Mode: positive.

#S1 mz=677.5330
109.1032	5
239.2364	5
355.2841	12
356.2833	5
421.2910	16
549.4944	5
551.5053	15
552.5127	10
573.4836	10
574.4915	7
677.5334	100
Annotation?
Ion formula probably C39H74NaO7+. This scan alone may not settle the call. RT 12.8 min.

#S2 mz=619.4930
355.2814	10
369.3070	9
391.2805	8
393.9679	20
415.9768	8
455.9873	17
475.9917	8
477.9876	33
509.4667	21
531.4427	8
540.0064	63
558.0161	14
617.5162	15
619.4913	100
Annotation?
Ion formula C36H68NaO6+; adduct and structure open. Some main peaks are unassigned, so the spectrum may be mixed. RT 12.8 min.

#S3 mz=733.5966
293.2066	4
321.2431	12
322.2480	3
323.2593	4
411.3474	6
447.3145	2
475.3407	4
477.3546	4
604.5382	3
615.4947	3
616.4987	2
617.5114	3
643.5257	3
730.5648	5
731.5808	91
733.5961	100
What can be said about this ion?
Ion formula probably C45H81O7+. This ion alone may not settle the call. RT 13.0 min.

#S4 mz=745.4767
95.0857	3
135.1183	2
148.9978	100	C2H7NaO4P+
150.0007	3
167.0080	4
263.2395	4
265.2539	4	C18H33O+
325.2100	2
467.2542	9	C23H41NaO6P+
468.2592	3
469.2721	8	C25H42O6P+
485.2669	3
599.4983	3
601.5204	53	C39H69O4+
602.5222	14
603.5275	2
621.4857	5	C39H66NaO4+
623.5018	79	C39H68NaO4+
624.5060	14
641.5104	4
743.4653	4
745.4763	36	C41H71NaO8P+ (precursor)
Annotation?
Ion C41H71NaO8P+, likely [M+Na]+ of C41H71O8P; structure open. This scan alone may not settle the call. RT 13.0 min.
Possible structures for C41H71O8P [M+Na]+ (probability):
- CCC=CCC=CCC=CCCCCCCCC(=O)OC(COC(=O)CCCCCCCC=CCC=CCCCCC)COP(=O)(O)OCC (0.30)
- not listed (0.70)

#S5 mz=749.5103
135.1171	2
148.9976	100	C2H7NaO4P+
167.0098	5
263.2382	3
265.2537	3
467.2551	7
469.2699	10	C23H43NaO6P+
601.5208	28	C39H69O4+
602.5246	12
603.5275	5
621.4866	2
623.5021	62
624.5056	28
625.5085	7
641.5146	3
746.4791	6
747.4924	6
749.5107	85	C41H75NaO8P+ (precursor)
Which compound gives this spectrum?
Ion C41H75NaO8P+, likely [M+Na]+ of C41H75O8P; structure open. RT 13.0 min.
Possible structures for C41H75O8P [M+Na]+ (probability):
- CCCCCC=CCC=CCCCCCCCC(=O)OC(COC(=O)CCCCCCCC=CCCCCCCCC)COP(=O)(O)OCC (0.30)
- CCCCCC=CCC=CCC=CCCCCCCC(=O)OC(COC(=O)CCCCCCCCCCCCCCC)COP(=O)(O)OCC (0.09)
- not listed (0.61)

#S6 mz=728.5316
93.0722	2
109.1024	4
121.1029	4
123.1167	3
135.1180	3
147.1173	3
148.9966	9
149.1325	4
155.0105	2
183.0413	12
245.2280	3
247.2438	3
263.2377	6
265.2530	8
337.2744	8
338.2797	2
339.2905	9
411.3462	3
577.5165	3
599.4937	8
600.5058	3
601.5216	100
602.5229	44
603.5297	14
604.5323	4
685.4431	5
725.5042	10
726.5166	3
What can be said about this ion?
[M+H]+ of C41H75O8P; a weak lead is CCCCCC=CCC=CCCCCCCCC(=O)OC(COC(=O)CCCCCCCC=CCCCCCCCC)COP(=O)(O)OCC or something close to it. What was isolated is the M+1 isotope of that ion. RT 13.1 min.

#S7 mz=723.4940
83.0867	4
95.0868	5
107.0853	6	C8H11+
121.1008	4
123.1178	4	C9H15+
135.1172	5	C10H15+
148.9976	68	C2H7NaO4P+
149.1326	4	C11H17+
167.0092	5	C2H9NaO5P+
183.0430	6
239.2364	5
247.2413	4
263.2371	8	C18H31O+
265.2550	9
337.2726	7	C19H38NaO3+
339.2917	9
467.2533	7	C23H41NaO6P+
575.5042	22
576.5125	11	C37H68O4+•
577.5156	7
597.4869	44
598.4882	17
599.5040	16	C37H68NaO4+
601.5201	100
602.5238	19
603.5364	13
625.5141	7
723.4932	54	C39H73NaO8P+ (precursor)
Best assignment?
Ion formula probably C39H73NaO8P+. RT 13.1 min.

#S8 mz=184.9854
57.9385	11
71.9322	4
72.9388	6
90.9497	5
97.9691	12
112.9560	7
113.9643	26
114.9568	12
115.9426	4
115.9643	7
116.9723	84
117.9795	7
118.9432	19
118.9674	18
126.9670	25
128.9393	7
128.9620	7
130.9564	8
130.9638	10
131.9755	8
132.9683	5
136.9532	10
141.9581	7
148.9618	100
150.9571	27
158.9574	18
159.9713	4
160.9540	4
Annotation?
Likely inorganic or metal-containing ion. RT 13.2 min.

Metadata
Source given for the study: food metagenome
Mass spectrometer: maXis
Study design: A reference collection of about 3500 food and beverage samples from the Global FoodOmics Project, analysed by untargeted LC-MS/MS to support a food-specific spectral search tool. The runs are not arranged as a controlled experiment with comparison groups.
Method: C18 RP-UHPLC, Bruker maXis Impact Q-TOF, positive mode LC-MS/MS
Material: food and beverage
Extract: ethanol
Project: Global Foodomics dataset 3500
MassIVE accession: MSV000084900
